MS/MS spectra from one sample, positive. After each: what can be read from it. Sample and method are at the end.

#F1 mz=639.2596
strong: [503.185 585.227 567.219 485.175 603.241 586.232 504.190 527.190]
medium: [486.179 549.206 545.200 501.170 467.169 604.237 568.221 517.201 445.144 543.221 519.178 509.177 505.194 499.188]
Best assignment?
Precursor loses 2 H2O to 603.241, 3 H2O to 585.227. Eluted at 4.6 min.

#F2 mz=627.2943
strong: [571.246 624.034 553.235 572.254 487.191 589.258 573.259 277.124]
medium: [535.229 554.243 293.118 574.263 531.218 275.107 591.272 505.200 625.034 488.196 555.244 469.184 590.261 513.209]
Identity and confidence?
Precursor loses 2 H2O to 591.272, 3 H2O to 573.259. Eluted at 4.7 min.

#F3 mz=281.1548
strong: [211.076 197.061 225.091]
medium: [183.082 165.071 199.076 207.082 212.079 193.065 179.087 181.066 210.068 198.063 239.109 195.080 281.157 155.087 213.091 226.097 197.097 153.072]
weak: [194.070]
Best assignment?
C19H21O2+; most likely C19H20O2 as [M+H]+. No structure assigned. A better scan would help confirm this. Eluted at 5.0 min.
Chance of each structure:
Oc1ccc2cc1Oc1ccc(cc1)CCCC=CCC2 as [M+H]+ (0.30)
Acerogenin B, Oc1ccc2cc1Oc1ccc(cc1)CCCCC(O)CC2 as [M+H-H2O]+ (0.03)
none of these (0.67)

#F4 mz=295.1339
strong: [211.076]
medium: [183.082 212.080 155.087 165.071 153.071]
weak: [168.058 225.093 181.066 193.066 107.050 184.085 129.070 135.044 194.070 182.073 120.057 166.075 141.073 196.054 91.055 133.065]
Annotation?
Best ion formula, uncertain: C19H19O3+. Eluted at 5.1 min.

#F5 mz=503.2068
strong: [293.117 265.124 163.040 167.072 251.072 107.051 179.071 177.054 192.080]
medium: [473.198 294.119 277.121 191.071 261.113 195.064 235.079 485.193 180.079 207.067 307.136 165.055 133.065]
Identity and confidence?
C30H31O7+; most likely C30H30O7 as [M+H]+. No structure assigned. Eluted at 5.4 min.

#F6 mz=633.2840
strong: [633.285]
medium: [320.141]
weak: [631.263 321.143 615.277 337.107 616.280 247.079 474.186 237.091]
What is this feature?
Tentative formulas, best first: C35H41N2O9+ (score 0.14, explains 100%); C38H42NaO7+ (score 0.12, explains 100%). Precursor loses H2O to 615.277. Eluted at 6.2 min.

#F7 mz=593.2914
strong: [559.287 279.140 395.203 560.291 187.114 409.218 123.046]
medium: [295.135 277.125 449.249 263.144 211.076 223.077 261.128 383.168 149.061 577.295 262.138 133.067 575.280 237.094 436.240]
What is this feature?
Tentative formulas, best first: C38H41O6+ (score 0.59, explains 96%). Precursor loses H2O to 575.280. Eluted at 6.2 min.

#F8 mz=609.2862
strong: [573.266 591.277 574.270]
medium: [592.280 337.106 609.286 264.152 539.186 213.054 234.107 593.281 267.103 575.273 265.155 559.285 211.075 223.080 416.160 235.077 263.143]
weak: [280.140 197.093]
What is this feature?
Tentative formulas, best first: C26H45N2O14+ (score 0.36, explains 89%). Precursor loses H2O to 591.277, 2 H2O to 573.266. Eluted at 6.3 min.

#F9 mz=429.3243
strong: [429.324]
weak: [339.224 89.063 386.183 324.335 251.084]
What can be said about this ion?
Best ion formula, uncertain: C24H45O6+. A better scan would help confirm this. Eluted at 7.0 min.

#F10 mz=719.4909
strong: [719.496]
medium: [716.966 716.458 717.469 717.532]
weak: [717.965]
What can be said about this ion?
Best ion formula, uncertain: C36H72NaO12+. Eluted at 8.2 min.

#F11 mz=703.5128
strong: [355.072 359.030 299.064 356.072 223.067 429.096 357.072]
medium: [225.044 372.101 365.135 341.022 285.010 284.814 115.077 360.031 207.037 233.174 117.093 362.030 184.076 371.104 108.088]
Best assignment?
Best ion formula, uncertain: C40H72NaO8+. This ion alone may not settle the call. Eluted at 9.5 min.

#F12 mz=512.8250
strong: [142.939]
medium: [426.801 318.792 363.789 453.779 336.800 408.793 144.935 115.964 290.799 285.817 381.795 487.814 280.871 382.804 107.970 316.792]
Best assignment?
Reads as inorganic or metal-containing ion. Eluted at 10.4 min.

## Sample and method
Organism: Homo sapiens
Instrument: maXis
Material: rectal swab
Clinical group: pregnant
Method: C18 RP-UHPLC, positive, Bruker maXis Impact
Treatment: before probiotic supplement
Title: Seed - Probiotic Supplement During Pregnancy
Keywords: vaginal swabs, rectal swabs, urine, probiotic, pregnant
